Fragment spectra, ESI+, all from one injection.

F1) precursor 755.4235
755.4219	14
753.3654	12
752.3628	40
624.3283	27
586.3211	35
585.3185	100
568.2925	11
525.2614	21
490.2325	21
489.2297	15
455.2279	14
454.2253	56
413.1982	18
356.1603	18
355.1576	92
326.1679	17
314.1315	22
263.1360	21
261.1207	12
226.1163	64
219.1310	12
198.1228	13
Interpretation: Ion C34H59N8O11+, likely [M+H]+ of C34H58N8O11; structure open. Confidence 0.86. Retention 3.5 min.
Peak formulas, by exact mass: 198.1228 = C9H16N3O2+; 226.1163 = C10H16N3O3+; 490.2325 = C21H36N3O10+; 755.4219 = precursor

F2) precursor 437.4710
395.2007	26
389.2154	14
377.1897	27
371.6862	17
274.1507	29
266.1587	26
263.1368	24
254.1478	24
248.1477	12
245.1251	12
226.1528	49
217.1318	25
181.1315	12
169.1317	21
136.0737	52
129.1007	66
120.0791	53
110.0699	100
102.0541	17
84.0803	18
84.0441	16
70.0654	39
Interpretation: By mass alone: 102.0541 C4H8NO2+, 84.0803 C5H10N+, 84.0441 C4H6NO+, 70.0654 C4H8N+. Retention 3.5 min.

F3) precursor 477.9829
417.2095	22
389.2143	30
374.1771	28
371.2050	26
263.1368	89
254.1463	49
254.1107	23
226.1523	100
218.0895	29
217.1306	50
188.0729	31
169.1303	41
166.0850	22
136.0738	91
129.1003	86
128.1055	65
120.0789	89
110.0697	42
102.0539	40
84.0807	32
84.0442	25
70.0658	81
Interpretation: By mass alone: 102.0539 C4H8NO2+, 84.0807 C5H10N+, 84.0442 C4H6NO+, 70.0658 C4H8N+. Retention 3.6 min.

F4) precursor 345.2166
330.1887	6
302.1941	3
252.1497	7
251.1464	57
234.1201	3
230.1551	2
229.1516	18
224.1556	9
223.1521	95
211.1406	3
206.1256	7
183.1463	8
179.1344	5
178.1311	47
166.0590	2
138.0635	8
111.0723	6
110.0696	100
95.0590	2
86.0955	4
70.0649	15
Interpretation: Probably not a sample metabolite as such: magnesium adduct ion, MgC13H34N2O5Na+. Confidence 0.51. Retention 3.7 min.

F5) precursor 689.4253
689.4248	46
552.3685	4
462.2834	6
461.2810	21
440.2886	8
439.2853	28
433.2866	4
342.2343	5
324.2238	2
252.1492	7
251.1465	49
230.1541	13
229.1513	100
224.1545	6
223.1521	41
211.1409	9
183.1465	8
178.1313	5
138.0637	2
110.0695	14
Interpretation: Ion C34H57N8O7+, likely [M+H]+ of C34H56N8O7; structure open. Confidence 0.98. Retention 3.7 min.
Peak formulas, by exact mass: 110.0695 = C5H8N3+; 178.1313 = C10H16N3+; 689.4248 = precursor
Possible structures for C34H56N8O7 [M+H]+ (probability): CC(C)CC(NC(=O)C1CCCN1C(=O)C(CC(C)C)NC(=O)C1CCCN1C(=O)C(CC(C)C)NC(=O)C(N)Cc1cnc[nH]1)C(=O)O, p=0.28; none of these, p=0.72

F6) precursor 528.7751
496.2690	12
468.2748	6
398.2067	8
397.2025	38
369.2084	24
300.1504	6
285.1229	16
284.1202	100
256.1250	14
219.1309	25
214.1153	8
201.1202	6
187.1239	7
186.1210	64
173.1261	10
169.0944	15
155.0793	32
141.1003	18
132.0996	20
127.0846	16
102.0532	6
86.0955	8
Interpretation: By mass alone: 102.0532 C4H8NO2+, 86.0955 C5H12N+. Retention 3.7 min.

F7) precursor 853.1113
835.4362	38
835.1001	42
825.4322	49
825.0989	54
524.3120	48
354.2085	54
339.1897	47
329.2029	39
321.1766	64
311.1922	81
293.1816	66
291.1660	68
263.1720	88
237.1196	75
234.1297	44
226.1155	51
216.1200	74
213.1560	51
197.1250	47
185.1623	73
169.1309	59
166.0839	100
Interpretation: Mass differences fit H2O to 835.1001. Retention 3.7 min.

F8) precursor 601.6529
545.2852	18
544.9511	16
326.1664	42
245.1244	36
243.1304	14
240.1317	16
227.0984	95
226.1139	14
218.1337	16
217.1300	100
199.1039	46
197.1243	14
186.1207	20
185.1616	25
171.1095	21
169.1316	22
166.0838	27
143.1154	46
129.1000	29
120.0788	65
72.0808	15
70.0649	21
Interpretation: By mass alone: 72.0808 C4H10N+, 70.0649 C4H8N+. Retention 3.8 min.

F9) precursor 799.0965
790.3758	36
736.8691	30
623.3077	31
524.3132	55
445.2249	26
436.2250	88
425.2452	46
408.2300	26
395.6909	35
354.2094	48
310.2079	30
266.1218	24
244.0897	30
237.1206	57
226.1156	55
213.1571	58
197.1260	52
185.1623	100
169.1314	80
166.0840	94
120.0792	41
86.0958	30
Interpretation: By mass alone: 86.0958 C5H12N+. Retention 3.8 min.

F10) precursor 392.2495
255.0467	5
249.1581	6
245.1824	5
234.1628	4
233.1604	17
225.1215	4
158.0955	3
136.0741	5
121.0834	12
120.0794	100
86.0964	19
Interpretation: Tentatively Phe-Leu-Ile, CCC(C)C(NC(=O)C(CC(C)C)NC(=O)C(N)Cc1ccccc1)C(=O)O or a related isomer (C21H33N3O4, [M+H]+). Confidence 0.52. Retention 3.8 min.
Peak formulas, by exact mass: 86.0964 = C5H12N+; 120.0794 = C8H10N+; 136.0741 = C8H10NO+; 245.1824 = C12H25N2O3+; 249.1581 = C14H21N2O2+

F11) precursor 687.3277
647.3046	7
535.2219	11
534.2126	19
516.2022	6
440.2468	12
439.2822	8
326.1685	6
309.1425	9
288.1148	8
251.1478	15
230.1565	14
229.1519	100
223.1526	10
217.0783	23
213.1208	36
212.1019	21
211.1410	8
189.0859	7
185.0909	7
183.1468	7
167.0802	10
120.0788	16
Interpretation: Unknown. Retention 3.9 min.

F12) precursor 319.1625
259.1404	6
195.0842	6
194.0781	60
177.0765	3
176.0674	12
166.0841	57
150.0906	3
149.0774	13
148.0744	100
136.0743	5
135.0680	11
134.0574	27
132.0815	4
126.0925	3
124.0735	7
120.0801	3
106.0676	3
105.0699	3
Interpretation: Ion C17H23N2O4+, likely [M+H]+ of C17H22N2O4; structure open. Confidence 0.88. Retention 3.9 min.
Peak formulas, by exact mass: 124.0735 = C7H10NO+; 132.0815 = C9H10N+; 148.0744 = C9H10NO+; 166.0841 = C9H12NO2+; 194.0781 = C10H12NO3+; 259.1404 = C15H19N2O2+ (C2H4O2 lost)

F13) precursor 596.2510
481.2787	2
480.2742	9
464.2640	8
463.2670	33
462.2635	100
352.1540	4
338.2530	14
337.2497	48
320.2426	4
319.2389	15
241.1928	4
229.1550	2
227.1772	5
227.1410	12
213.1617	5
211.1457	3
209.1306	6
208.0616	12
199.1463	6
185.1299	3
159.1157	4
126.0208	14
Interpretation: Tentatively 3-Sulfocholyltaurine, CC(CCC(=O)NCCS(=O)(=O)O)C1CCC2C3C(O)CC4CC(OS(=O)(=O)O)CCC4(C)C3CC(O)C12C or a related isomer (C26H45NO10S2, [M+H]+). Confidence 0.53. Retention 3.9 min.
Peak formulas, by exact mass: 126.0208 = C2H8NO3S+; 199.1463 = C15H19+; 208.0616 = C7H14NO4S+; 209.1306 = C16H17+; 213.1617 = C16H21+; 227.1410 = C16H19O+; 227.1772 = C17H23+; 319.2389 = C24H31+; 337.2497 = C24H33O+
Possible structures for C26H45NO10S2 [M+H]+ (probability): 3-Sulfocholyltaurine, CC(CCC(=O)NCCS(=O)(=O)O)C1CCC2C3C(O)CC4CC(OS(=O)(=O)O)CCC4(C)C3CC(O)C12C, p=0.40; CC(CCC(=O)NCCS(=O)(=O)O)C1CCC2C3C(OS(=O)(=O)O)CC4CC(O)CCC4(C)C3CC(O)C12C, p=0.13; CC(CCC(=O)NCCS(=O)(=O)O)C1CCC2C3C(OS(=O)(=O)O)C(O)C4CC(O)CCC4(C)C3CCC12C, p=0.06; none of these, p=0.41

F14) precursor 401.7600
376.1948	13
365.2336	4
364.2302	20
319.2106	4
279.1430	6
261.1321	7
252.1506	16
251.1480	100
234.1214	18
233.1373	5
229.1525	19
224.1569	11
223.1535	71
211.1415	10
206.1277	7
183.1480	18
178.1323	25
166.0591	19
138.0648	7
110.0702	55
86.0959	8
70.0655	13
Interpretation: By mass alone: 86.0959 C5H12N+, 70.0655 C4H8N+. Retention 4.1 min.

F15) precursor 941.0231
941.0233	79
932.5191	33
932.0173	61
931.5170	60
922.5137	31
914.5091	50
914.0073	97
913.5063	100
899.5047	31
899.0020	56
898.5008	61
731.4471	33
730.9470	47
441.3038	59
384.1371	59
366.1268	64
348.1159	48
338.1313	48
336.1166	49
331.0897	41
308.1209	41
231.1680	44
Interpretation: Mass differences fit HCN to 914.0073. Retention 4.3 min.

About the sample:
Species: Mus musculus
Instrument: impact
Method: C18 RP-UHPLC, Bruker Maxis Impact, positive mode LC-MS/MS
